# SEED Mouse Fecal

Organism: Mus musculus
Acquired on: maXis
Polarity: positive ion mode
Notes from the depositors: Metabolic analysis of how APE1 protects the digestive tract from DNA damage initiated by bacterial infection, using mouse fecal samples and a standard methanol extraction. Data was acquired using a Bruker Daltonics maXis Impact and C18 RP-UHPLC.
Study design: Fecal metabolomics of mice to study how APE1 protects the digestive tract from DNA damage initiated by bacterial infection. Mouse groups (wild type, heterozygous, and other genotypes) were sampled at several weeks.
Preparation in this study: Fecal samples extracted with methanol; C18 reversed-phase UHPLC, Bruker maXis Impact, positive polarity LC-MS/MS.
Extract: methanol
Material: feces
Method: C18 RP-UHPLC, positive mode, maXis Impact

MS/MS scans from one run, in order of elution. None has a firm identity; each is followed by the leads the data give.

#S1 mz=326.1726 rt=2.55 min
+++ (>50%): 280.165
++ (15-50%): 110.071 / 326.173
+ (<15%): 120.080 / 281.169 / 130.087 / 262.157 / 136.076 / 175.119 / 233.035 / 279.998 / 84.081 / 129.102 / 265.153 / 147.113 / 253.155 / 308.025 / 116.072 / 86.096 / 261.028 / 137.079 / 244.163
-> Ion formula probably C15H24N3O5+.
Peaks: 84.081 C5H10N+; 86.096 C5H12N+; 110.071 C5H8N3+; 116.072 C5H10NO2+; 120.080 C8H10N+; 129.102 C6H13N2O+ (C9H11NO4 lost); 130.087 C6H12NO2+ (C9H12N2O3 lost); 136.076 C8H10NO+ (C7H14N2O4 lost); 147.113 C6H15N2O2+ (C9H9NO3 lost); 244.163 C11H22N3O3+ (C4H2O2 lost); 253.155 C13H21N2O3+ (C2H3NO2 lost); 262.157 C14H20N3O2+ (CH2O2 + H2O lost); 265.153 C14H21N2O3+ (CH3NO2 lost); 280.165 C14H22N3O3+ (CH2O2 lost); 326.173 precursor
Candidates for C15H23N3O5 [M+H]+, with the chance of each: 18% O=C(O)CCCCCCCC(=O)NC(Cc1cnc[nH]1)C(=O)O (in silico); 82% none of these

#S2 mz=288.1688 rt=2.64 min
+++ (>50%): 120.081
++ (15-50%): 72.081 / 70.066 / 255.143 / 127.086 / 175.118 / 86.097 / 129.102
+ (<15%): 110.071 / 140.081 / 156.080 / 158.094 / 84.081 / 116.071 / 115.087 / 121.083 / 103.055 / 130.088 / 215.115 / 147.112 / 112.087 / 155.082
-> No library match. No formula scored well. Low-mass fragments fit 130.088 C6H12NO2+, 120.081 C8H10N+, 116.071 C5H10NO2+, 115.087 C5H11N2O+, 103.055 C8H7+, 86.097 C5H12N+, 84.081 C5H10N+, 72.081 C4H10N+, 70.066 C4H8N+.

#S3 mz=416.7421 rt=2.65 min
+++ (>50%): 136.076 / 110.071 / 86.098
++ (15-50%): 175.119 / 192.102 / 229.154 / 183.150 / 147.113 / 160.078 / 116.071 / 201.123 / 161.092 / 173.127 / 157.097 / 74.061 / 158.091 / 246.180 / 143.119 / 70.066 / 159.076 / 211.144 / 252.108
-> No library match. No formula scored well. Low-mass fragments fit 116.071 C5H10NO2+, 86.098 C5H12N+, 74.061 C3H8NO+, 70.066 C4H8N+.

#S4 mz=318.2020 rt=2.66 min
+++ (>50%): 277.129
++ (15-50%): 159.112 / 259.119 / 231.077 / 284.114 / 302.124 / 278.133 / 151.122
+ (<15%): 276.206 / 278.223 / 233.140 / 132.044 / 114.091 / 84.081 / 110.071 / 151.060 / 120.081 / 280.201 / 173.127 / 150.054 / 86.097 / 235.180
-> Composition C14H28N3O5+; not identified further. This scan alone may not settle the call. Much of the strong signal is not assigned to this ion.

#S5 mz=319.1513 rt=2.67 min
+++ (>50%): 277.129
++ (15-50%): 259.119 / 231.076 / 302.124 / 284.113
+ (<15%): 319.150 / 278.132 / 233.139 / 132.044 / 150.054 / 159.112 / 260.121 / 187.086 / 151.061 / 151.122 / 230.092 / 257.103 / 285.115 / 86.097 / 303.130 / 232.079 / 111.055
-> Ion formula probably C14H19N6O3+. This scan alone may not settle the call.
Peaks: 132.044 C8H6NO+ (C6H13N5O2 lost); 150.054 C8H8NO2+ (C6H11N5O lost); 151.061 C6H7N4O+ (C8H12N2O2 lost); 151.122 C9H15N2+ (C5H4N4O3 lost); 159.112 C7H15N2O2+ (C7H4N4O lost); 187.086 C11H11N2O+ (C3H8N4O2 lost); 230.092 C12H12N3O2+ (C2H7N3O lost); 231.076 C12H11N2O3+ (C2H8N4 lost); 233.139 C12H17N4O+ (C2H2N2O2 lost); 257.103 C13H13N4O2+ (CH6N2O lost); 259.119 C13H15N4O2+ (CH4N2O lost); 277.129 C13H17N4O3+ (CH2N2 lost); 284.113 C14H14N5O2+ (H2O + NH3 lost); 302.124 C14H16N5O3+ (NH3 lost); 319.150 precursor

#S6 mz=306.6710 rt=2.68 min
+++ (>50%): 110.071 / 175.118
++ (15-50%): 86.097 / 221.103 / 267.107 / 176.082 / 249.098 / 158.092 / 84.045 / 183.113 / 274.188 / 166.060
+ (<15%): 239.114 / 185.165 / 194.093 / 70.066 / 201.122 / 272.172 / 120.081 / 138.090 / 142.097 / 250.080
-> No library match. No formula scored well. Low-mass fragments fit 86.097 C5H12N+, 84.045 C4H6NO+, 70.066 C4H8N+.

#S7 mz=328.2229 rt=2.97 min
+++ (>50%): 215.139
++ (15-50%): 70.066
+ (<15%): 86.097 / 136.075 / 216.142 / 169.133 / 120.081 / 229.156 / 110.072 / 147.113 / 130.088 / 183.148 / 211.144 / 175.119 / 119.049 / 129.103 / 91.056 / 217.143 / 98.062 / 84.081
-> Tentatively Ile-Pro-Val, CCC(C)C(N)C(=O)N1CCCC1C(=O)NC(C(=O)O)C(C)C or a related isomer (C16H29N3O4, [M+H]+).
Peaks: 70.066 C4H8N+; 86.097 C5H12N+; 110.072 C5H8N3+; 120.081 C8H10N+; 130.088 C6H12NO2+ (C10H18N2O2 lost); 136.075 C8H10NO+ (C8H20N2O3 lost); 147.113 C6H15N2O2+ (C10H15NO2 lost); 169.133 C9H17N2O+ (C7H13NO3 lost); 215.139 C10H19N2O3+ (C6H11NO lost); 229.156 C11H21N2O3+ (C5H9NO lost)
Candidates for C16H29N3O4 [M+H]+, with the chance of each: 27% Leu-Pro-Val, CC(C)CC(N)C(=O)N1CCCC1C(=O)NC(C(=O)O)C(C)C; 23% Ile-Pro-Val, CCC(C)C(N)C(=O)N1CCCC1C(=O)NC(C(=O)O)C(C)C; 50% none of these

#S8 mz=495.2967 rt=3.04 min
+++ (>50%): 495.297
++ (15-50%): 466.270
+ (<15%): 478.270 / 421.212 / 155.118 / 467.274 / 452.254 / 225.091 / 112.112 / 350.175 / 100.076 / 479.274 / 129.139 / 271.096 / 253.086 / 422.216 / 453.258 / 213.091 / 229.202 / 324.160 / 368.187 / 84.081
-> Ion C28H39N4O4+, likely [M+H]+ of C28H38N4O4; structure open. Likely class: Macrolactams.
Peaks: 84.081 C5H10N+; 100.076 C5H10NO+; 112.112 C7H14N+; 129.139 C7H17N2+; 155.118 C8H15N2O+; 213.091 C14H13O2+; 225.091 C15H13O2+; 229.202 C11H25N4O+; 253.086 C16H13O3+; 324.160 C20H22NO3+ (C8H17N3O lost); 350.175 C22H24NO3+ (C6H15N3O lost); 368.187 C22H26NO4+ (C6H13N3 lost); 421.212 C25H29N2O4+ (C3H10N2 lost); 452.254 C26H34N3O4+ (C2H5N lost); 466.270 C27H36N3O4+ (CH3N lost); 478.270 C28H36N3O4+ (NH3 lost); 495.297 precursor
Candidates for C28H38N4O4 [M+H]+, with the chance of each: 17% O=C1CC2NCCCNCCCCN(CCCN1)C(=O)CCc1ccc(O)c(c1)Oc1ccc2cc1 (in silico); 83% none of these

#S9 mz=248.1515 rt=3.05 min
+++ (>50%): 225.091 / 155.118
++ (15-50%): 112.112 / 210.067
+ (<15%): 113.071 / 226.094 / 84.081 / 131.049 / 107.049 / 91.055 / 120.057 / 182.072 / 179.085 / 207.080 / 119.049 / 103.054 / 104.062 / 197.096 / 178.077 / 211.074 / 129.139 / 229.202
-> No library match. No formula scored well. Low-mass fragments fit 112.112 C7H14N+, 84.081 C5H10N+.

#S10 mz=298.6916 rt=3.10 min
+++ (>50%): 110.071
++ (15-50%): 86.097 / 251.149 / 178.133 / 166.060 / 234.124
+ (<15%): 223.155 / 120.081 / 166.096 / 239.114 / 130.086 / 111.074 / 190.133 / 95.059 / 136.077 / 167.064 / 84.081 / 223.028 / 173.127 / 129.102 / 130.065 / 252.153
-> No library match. No formula scored well. Low-mass fragments fit 86.097 C5H12N+.

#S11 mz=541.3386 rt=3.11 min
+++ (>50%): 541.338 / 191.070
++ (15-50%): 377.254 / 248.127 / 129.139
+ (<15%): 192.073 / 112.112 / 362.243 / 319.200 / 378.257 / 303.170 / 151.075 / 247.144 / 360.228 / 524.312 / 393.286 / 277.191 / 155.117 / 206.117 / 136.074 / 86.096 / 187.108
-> Ion C30H45N4O5+, likely [M+H]+ of C30H44N4O5; structure open.
Peaks: 86.096 C5H12N+; 112.112 C7H14N+; 129.139 C7H17N2+; 151.075 C9H11O2+; 155.117 C8H15N2O+; 187.108 C8H15N2O3+; 191.070 C11H11O3+; 206.117 C12H16NO2+; 247.144 C14H19N2O2+; 248.127 C14H18NO3+; 277.191 C16H25N2O2+; 360.228 C20H30N3O3+ (C10H15NO2 lost); 362.243 C20H32N3O3+ (C10H13NO2 lost); 377.254 C20H33N4O3+ (C10H12O2 lost); 524.312 C30H42N3O5+ (NH3 lost); 541.338 precursor

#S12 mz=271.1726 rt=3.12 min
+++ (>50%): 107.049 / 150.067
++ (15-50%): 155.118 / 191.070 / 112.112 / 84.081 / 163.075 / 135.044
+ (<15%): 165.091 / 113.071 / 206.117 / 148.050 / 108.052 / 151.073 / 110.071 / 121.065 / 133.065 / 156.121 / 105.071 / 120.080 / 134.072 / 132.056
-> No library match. No formula scored well. Low-mass fragments fit 112.112 C7H14N+, 105.071 C8H9+, 84.081 C5H10N+.

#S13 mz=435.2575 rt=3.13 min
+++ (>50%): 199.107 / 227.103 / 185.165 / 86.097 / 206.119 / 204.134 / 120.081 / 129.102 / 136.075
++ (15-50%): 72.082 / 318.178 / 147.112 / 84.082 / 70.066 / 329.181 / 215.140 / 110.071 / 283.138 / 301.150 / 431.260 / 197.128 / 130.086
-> Ion formula probably C22H35N4O5+. The call may need more than this one scan.
Peaks: 70.066 C4H8N+; 72.082 C4H10N+; 84.082 C5H10N+; 86.097 C5H12N+; 110.071 C5H8N3+; 120.081 C8H10N+; 129.102 C6H13N2O+; 130.086 C6H12NO2+; 136.075 C8H10NO+; 147.112 C6H15N2O2+; 185.165 C10H21N2O+; 197.128 C10H17N2O2+; 199.107 C9H15N2O3+; 204.134 C8H18N3O3+; 206.119 C12H16NO2+; 215.140 C10H19N2O3+; 227.103 C10H15N2O4+; 283.138 C12H19N4O4+ (C10H16O lost); 301.150 C12H21N4O5+ (C10H14 lost); 318.178 C17H24N3O3+ (C5H11NO2 lost); 329.181 C14H25N4O5+ (C8H10 lost)

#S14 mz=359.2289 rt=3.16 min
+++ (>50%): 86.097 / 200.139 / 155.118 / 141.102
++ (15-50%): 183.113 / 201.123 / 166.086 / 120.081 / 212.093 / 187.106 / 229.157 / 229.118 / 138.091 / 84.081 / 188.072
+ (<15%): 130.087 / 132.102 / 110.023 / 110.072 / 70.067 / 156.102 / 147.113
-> Tentatively Asn-Ile-Leu, CCC(C)C(NC(=O)C(N)CC(N)=O)C(=O)NC(CC(C)C)C(=O)O or a related isomer (C16H30N4O5, [M+H]+). Likely class: Polypeptides.
Peaks: 84.081 C5H10N+; 86.097 C5H12N+; 110.072 C5H8N3+; 120.081 C8H10N+; 130.087 C6H12NO2+; 132.102 C6H14NO2+; 138.091 C8H12NO+; 141.102 C7H13N2O+; 147.113 C6H15N2O2+; 155.118 C8H15N2O+; 156.102 C8H14NO2+; 166.086 C9H12NO2+ (C7H19N3O3 lost); 183.113 C9H15N2O2+ (C7H16N2O3 lost); 187.106 C8H15N2O3+ (C8H16N2O2 lost); 188.072 C11H10NO2+ (C5H21N3O3 lost); 200.139 C9H18N3O2+ (C7H13NO3 lost); 201.123 C9H17N2O3+ (C7H14N2O2 lost); 212.093 C10H14NO4+ (C6H17N3O lost); 229.118 C10H17N2O4+ (C6H14N2O lost)

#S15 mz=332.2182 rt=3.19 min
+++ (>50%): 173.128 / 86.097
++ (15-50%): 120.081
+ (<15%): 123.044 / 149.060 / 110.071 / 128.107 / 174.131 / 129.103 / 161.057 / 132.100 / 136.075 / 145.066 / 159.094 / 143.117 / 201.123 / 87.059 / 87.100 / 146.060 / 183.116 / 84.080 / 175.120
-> Ion C15H30N3O5+, likely [M+H]+ of C15H29N3O5; structure open. This scan alone may not settle the call.
Peaks: 86.097 C5H12N+; 110.071 C5H8N3+; 120.081 C8H10N+; 123.044 C7H7O2+; 128.107 C7H14NO+; 129.103 C6H13N2O+; 136.075 C8H10NO+ (C7H20N2O4 lost); 145.066 C10H9O+ (C5H21N3O4 lost); 149.060 C9H9O2+ (C6H21N3O3 lost); 161.057 C5H9N2O4+ (C10H21NO lost); 173.128 C8H17N2O2+ (C7H13NO3 lost)

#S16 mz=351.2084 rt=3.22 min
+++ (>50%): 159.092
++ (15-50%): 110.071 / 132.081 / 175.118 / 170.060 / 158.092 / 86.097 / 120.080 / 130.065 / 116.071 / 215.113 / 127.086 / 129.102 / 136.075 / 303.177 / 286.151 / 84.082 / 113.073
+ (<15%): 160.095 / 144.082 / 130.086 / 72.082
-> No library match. No formula scored well. Low-mass fragments fit 116.071 C5H10NO2+, 86.097 C5H12N+, 84.082 C5H10N+, 72.082 C4H10N+.

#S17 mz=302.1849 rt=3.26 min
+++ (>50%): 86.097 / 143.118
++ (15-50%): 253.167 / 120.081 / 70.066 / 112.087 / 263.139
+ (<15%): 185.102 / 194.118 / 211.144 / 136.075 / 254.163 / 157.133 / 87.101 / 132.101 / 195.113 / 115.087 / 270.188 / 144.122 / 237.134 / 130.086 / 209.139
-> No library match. No formula scored well. Low-mass fragments fit 120.081 C8H10N+, 115.087 C5H11N2O+, 86.097 C5H12N+, 70.066 C4H8N+.

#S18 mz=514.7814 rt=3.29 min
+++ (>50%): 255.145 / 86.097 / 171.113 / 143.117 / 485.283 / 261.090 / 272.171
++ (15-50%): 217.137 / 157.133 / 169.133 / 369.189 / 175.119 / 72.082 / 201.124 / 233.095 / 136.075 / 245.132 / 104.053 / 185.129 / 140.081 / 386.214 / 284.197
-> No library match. No formula scored well. Low-mass fragments fit 86.097 C5H12N+, 72.082 C4H10N+.

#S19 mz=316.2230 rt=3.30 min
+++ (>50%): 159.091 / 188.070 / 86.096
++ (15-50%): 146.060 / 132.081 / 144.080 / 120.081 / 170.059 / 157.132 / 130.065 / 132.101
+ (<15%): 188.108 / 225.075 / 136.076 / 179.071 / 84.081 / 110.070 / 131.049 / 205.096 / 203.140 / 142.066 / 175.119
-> Ion formula probably C15H30N3O4+.
Peaks: 84.081 C5H10N+; 86.096 C5H12N+; 110.070 C5H8N3+; 120.081 C8H10N+ (C7H20N2O4 lost); 130.065 C9H8N+ (C6H22N2O4 lost); 131.049 C9H7O+ (C6H23N3O3 lost); 132.081 C9H10N+ (C6H20N2O4 lost); 132.101 C6H14NO2+ (C9H16N2O2 lost); 136.076 C8H10NO+ (C7H20N2O3 lost); 142.066 C10H8N+ (C5H22N2O4 lost); 144.080 C10H10N+ (C5H20N2O4 lost); 146.060 C9H8NO+ (C6H22N2O3 lost); 159.091 C10H11N2+ (C5H19NO4 lost); 170.059 C11H8NO+ (C4H22N2O3 lost); 188.108 C12H14NO+ (C3H16N2O3 lost); 203.140 C9H19N2O3+ (C6H11NO lost)

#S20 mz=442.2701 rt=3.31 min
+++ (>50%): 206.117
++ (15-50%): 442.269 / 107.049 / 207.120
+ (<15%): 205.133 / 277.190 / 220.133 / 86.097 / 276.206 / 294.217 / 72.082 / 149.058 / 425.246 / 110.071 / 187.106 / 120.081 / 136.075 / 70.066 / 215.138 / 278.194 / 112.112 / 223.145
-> Ion C25H36N3O4+, likely [M+H]+ of C25H35N3O4; structure open. Likely class: Phenols.
Peaks: 72.082 C4H10N+; 86.097 C5H12N+; 107.049 C7H7O+; 110.071 C5H8N3+; 120.081 C8H10N+; 187.106 C8H15N2O3+; 205.133 C12H17N2O+; 206.117 C12H16NO2+; 220.133 C13H18NO2+; 276.206 C16H26N3O+ (C9H10O3 lost); 277.190 C16H25N2O2+ (C9H11NO2 lost); 294.217 C16H28N3O2+ (C9H8O2 lost); 425.246 C25H33N2O4+ (NH3 lost); 442.269 precursor
Candidates for C25H35N3O4 [M+H]+, with the chance of each: 11% NCCCCN(CCCNC(=O)CCc1ccc(O)cc1)C(=O)CCc1ccc(O)cc1 (in silico); 5% O=C(CCc1ccc(O)cc1)NCCCCNCCCNC(=O)CCc1ccc(O)cc1 (in silico); 84% none of these

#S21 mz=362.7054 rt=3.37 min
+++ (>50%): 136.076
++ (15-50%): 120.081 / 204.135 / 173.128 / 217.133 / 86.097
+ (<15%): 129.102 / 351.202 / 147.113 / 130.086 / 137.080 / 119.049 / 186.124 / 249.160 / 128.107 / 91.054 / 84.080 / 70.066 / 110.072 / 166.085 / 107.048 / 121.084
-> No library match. No formula scored well. Low-mass fragments fit 86.097 C5H12N+, 84.080 C5H10N+, 70.066 C4H8N+.

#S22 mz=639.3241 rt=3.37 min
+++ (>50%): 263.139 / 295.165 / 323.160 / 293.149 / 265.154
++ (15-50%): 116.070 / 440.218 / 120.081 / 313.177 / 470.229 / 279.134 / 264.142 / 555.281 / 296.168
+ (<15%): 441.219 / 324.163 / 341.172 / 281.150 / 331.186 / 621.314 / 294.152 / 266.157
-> Ion formula probably C30H47N4O11+.
Peaks: 116.070 C5H10NO2+; 120.081 C8H10N+; 263.139 C14H19N2O3+; 265.154 C14H21N2O3+; 279.134 C14H19N2O4+; 281.150 C14H21N2O4+; 293.149 C15H21N2O4+; 295.165 C15H23N2O4+; 323.160 C16H23N2O5+; 331.186 C15H27N2O6+; 621.314 C30H45N4O10+ (H2O lost)
Candidates for C30H46N4O11 [M+H]+, with the chance of each: 14% CC(C)CC(NC(=O)C(NCC(=O)C(O)C(O)C(O)CO)C(C)O)C(=O)NC(Cc1ccccc1)C(=O)N1CCCC1C(=O)O (in silico); 86% none of these
